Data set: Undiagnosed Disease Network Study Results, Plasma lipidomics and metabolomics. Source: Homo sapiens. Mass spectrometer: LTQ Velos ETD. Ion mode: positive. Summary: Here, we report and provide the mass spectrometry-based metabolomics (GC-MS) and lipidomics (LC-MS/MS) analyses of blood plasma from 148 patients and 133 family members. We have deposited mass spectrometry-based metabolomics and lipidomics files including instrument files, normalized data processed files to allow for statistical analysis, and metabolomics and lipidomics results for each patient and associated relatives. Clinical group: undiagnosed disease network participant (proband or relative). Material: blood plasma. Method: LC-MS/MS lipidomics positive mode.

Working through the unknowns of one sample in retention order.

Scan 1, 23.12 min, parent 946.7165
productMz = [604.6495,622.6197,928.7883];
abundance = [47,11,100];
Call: Ion formula C52H100NO13+; adduct and structure open. This scan alone may not settle the call. Some main peaks are unassigned, so the spectrum may be mixed.

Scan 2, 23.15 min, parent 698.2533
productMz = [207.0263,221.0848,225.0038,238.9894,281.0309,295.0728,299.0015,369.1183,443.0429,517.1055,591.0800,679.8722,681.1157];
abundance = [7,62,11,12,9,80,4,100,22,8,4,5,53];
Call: Likely siloxane background ion. This scan alone may not settle the call. Confidence 0.93.

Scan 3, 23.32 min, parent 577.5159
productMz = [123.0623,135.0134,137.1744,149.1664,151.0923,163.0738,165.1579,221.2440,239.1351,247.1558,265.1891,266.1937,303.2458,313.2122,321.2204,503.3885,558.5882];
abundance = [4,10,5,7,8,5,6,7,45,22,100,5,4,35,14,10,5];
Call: Ion formula C37H69O4+; adduct and structure open. This scan alone may not settle the call. Some main peaks are unassigned, so the spectrum may be mixed.
